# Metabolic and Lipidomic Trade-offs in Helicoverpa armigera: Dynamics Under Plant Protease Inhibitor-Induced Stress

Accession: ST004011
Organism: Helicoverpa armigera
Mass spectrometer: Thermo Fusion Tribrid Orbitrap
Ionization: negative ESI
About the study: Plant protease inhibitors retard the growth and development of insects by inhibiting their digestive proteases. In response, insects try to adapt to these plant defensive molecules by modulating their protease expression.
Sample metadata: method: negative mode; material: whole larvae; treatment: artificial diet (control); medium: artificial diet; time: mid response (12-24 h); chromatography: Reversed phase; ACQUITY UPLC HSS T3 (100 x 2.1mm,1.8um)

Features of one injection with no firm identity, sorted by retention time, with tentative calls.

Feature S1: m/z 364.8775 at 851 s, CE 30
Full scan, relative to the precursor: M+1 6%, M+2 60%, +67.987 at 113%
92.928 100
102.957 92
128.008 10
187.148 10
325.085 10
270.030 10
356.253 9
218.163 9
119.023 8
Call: Likely inorganic or metal-containing ion. A better scan would help confirm this. Confidence 0.78.

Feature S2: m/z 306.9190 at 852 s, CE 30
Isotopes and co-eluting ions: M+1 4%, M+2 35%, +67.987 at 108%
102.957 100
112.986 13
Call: Likely inorganic or metal-containing ion. Confidence 0.65.

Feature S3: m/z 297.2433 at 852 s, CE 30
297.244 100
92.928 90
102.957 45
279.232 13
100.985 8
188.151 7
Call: Likely inorganic or metal-containing ion. Confidence 0.80. The spectrum may be mixed.

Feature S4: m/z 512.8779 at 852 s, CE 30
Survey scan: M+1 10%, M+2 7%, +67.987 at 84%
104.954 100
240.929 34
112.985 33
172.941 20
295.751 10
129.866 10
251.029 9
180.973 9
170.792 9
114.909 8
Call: Likely inorganic or metal-containing ion. Confidence 0.80.

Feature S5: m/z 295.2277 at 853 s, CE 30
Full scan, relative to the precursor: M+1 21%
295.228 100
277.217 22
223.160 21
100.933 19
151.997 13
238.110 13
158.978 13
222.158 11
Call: Precursor loses H2O to 277.217. Ion formula probably C18H31O3-. A better scan would help confirm this.

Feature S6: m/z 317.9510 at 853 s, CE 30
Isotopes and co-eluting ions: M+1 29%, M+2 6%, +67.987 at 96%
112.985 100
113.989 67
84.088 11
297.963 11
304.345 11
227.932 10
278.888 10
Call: Likely inorganic or metal-containing ion. A better scan would help confirm this. Confidence 0.78.

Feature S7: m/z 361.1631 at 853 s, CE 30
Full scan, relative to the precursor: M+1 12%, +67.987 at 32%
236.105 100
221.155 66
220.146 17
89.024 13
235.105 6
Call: Ion formula probably C18H26NaO6-. Another ion of the same compound would help confirm this. Confidence 0.68.

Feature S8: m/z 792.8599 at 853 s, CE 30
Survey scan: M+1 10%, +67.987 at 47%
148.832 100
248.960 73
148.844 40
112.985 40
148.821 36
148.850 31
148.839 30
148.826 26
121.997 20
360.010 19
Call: Probably not a sample metabolite as such: salt cluster ion, C12O12F18Na5-. Confidence 0.67.

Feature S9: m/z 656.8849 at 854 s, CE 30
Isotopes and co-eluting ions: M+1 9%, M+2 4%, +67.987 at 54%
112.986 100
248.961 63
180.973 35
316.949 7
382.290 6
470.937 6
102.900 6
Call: Likely inorganic or metal-containing ion. Confidence 0.80.

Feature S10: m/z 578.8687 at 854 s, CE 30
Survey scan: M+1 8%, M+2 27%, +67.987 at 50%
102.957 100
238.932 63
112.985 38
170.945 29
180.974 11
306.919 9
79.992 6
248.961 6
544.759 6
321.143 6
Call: Likely inorganic or metal-containing ion. Confidence 0.80.

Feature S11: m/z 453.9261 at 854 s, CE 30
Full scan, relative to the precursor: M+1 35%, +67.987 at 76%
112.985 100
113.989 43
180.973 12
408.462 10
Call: Likely inorganic or metal-containing ion. Confidence 0.80.

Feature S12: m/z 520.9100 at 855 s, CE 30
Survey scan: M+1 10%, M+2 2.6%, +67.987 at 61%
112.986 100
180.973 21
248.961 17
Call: Likely inorganic or metal-containing ion. Confidence 0.80.

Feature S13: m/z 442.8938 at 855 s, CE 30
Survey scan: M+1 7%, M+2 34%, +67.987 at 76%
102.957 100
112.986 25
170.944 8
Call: Likely inorganic or metal-containing ion. Confidence 0.80.

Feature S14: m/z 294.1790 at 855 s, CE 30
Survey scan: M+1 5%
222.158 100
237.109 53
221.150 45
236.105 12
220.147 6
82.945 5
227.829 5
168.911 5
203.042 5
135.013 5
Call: Composition C17H25O4-; not identified further. What was isolated is the M+1 isotope of that ion.

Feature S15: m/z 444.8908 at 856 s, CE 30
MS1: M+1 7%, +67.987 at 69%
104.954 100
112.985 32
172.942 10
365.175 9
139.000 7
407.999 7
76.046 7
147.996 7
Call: Likely inorganic or metal-containing ion. Confidence 0.80.

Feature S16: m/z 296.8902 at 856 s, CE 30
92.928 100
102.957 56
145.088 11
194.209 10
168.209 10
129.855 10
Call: Likely inorganic or metal-containing ion. Confidence 0.65. The spectrum may be mixed.

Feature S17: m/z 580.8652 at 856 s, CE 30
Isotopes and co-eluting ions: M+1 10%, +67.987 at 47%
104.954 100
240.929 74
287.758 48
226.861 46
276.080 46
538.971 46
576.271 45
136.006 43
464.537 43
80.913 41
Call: Likely inorganic or metal-containing ion. Confidence 0.65.

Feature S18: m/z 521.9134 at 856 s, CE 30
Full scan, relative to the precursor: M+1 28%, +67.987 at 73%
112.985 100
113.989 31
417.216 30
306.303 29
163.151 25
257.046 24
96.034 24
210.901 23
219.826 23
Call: Likely inorganic or metal-containing ion. A better scan would help confirm this. Confidence 0.78.

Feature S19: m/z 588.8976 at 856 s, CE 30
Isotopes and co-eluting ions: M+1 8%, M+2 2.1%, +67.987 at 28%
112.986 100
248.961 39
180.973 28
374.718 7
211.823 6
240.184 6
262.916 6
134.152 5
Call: Likely inorganic or metal-containing ion. Confidence 0.80.

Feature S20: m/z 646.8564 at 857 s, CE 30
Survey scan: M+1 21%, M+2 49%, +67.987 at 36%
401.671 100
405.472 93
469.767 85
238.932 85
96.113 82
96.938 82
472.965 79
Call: Likely inorganic or metal-containing ion. Confidence 0.65.

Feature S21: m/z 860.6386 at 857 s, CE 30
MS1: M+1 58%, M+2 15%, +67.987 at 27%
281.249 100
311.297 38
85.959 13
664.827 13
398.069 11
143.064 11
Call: Probably PC 38:1, C46H90NO8P, as [M+HCOO]-. Confidence 0.82.

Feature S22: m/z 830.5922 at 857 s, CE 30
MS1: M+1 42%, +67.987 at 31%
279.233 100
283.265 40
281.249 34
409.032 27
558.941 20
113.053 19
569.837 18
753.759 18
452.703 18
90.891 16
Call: Fragment formulas: 283.265 C18H35O2-, 279.233 C18H31O2-. Probably PC 36:2, C44H84NO8P, as [M+HCOO]-. Confidence 0.82.

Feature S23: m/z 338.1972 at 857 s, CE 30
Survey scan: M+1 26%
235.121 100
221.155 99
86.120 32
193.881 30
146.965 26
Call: Ion formula probably C18H28NO5-. A better scan would help confirm this. Confidence 0.71.

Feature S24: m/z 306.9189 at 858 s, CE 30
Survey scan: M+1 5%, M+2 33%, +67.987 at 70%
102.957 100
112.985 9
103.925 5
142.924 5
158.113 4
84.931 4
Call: Likely inorganic or metal-containing ion. Confidence 0.65.

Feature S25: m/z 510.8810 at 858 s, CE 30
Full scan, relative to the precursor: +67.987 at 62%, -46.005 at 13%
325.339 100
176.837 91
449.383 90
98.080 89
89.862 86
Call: Likely inorganic or metal-containing ion. A better scan would help confirm this. Confidence 0.77.

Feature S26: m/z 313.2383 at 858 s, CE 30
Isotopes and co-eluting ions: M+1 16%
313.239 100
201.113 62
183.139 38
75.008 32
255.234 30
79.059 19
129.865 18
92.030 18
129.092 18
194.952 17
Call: Peaks explained: 201.113 C10H17O4-, 183.139 C11H19O2-. Ion formula probably C18H33O4-. Confidence 0.86.
Structure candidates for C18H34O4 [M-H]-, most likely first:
7-heptanoyloxyundecanoic acid, CCCCCCC(=O)OC(CCCC)CCCCCC(=O)O 0.14
none of these 0.86

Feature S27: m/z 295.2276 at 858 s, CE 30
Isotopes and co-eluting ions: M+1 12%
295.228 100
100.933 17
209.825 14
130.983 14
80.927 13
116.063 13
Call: Ion formula probably C18H31O3-.

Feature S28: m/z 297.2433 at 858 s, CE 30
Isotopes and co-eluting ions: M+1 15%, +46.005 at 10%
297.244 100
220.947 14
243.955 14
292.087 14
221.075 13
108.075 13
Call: Ion formula probably C18H33O3-.

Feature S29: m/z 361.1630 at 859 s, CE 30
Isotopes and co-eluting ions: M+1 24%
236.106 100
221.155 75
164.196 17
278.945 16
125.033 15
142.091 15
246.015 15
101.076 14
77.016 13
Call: [M-H+HCOONa]- of C17H26O4; best candidate, uncertain: CC(C)(C)C1=CC(O)(CCC(=O)O)C=C(C(C)(C)C)C1=O. Another ion of the same compound would help confirm this. Confidence 0.58.

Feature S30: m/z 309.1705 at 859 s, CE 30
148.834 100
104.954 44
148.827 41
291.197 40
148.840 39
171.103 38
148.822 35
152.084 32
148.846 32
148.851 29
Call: Ion formula probably C17H25O5-. This spectrum alone may not be enough to confirm it. Much of the strong signal is not assigned to this ion. The spectrum may be mixed.
